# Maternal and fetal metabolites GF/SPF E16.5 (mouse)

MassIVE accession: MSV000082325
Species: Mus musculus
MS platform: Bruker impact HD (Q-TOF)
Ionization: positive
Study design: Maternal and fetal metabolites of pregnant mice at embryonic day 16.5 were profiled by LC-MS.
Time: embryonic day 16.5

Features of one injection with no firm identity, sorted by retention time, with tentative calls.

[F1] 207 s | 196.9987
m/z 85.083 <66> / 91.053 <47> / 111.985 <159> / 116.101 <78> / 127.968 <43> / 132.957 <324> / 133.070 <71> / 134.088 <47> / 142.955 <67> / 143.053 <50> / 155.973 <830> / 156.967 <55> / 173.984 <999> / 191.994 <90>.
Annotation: Reads as inorganic or metal-containing ion.

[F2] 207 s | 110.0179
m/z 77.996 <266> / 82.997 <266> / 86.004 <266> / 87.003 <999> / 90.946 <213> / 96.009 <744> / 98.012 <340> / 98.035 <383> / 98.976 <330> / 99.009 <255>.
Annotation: Reads as magnesium adduct ion (MgC2H7O2Na+).

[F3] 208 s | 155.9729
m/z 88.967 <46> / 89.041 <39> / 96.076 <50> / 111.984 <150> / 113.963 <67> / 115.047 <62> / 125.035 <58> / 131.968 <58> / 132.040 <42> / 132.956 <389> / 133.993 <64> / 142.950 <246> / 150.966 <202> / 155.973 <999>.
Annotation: Reads as inorganic or metal-containing ion.

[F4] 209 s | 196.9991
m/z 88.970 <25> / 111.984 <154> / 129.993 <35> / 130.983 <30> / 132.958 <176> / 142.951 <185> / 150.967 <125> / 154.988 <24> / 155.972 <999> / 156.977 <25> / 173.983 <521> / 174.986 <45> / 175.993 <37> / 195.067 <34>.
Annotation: Reads as inorganic or metal-containing ion.

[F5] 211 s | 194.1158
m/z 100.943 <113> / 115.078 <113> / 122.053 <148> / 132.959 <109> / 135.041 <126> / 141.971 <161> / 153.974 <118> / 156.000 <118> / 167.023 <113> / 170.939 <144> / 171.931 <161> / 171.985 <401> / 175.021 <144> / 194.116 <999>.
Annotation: Best ion formula, uncertain: C11H16NO2+. A better scan would help confirm this. Some main peaks are unassigned, so the spectrum may be mixed.

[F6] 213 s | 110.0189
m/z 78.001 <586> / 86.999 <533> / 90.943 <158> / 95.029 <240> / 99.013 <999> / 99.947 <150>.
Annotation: Reads as magnesium adduct ion (MgC2H7O2Na+). A better scan would help confirm this.

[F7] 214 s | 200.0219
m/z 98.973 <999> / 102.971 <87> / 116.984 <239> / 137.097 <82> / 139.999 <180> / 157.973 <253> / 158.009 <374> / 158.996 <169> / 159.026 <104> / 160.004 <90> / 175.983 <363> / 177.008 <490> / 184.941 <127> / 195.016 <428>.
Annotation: Reads as calcium adduct ion (CaC6H10NO4+).

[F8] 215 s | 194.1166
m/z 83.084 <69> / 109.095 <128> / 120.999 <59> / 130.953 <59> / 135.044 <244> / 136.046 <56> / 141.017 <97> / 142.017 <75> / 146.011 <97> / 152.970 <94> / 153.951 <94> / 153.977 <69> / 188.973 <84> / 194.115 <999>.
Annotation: Best ion formula, uncertain: C11H16NO2+. A better scan would help confirm this.

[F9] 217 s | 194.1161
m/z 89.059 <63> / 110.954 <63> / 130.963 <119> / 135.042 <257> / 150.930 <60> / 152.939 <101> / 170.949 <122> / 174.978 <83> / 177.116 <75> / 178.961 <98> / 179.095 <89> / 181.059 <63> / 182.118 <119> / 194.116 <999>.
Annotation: Best ion formula, uncertain: C11H16NO2+. A better scan would help confirm this.

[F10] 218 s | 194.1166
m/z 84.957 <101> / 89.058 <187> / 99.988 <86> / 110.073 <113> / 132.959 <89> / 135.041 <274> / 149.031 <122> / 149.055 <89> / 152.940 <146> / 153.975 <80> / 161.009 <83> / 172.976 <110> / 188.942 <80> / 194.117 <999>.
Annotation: Best ion formula, uncertain: C11H16NO2+. A better scan would help confirm this.

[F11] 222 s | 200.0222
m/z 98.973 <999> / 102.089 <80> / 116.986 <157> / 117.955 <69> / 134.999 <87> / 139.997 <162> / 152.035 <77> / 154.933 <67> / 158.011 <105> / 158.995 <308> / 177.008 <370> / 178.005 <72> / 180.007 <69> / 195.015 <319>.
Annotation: Reads as calcium adduct ion (CaC6H10NO4+).

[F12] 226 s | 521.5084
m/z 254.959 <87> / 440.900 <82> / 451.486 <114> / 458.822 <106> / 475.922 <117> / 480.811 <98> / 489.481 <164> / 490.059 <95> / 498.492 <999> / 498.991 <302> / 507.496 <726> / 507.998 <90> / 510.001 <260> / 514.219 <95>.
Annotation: Precursor loses CH4O to 489.481.

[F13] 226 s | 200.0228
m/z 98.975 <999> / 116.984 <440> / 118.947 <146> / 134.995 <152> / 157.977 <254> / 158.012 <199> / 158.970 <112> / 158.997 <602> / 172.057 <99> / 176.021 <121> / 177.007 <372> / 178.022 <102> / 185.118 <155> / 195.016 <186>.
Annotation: Reads as calcium adduct ion (CaC6H10NO4+).

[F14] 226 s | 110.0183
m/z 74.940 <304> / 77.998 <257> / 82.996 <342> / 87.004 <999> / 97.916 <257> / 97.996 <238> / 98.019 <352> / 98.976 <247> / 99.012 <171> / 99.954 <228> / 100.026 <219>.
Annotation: Reads as magnesium adduct ion (MgC2H7O2Na+). A better scan would help confirm this.

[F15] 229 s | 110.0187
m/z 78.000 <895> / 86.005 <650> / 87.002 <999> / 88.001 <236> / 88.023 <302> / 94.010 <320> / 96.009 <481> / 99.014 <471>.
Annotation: Reads as magnesium adduct ion (MgC2H7O2Na+).
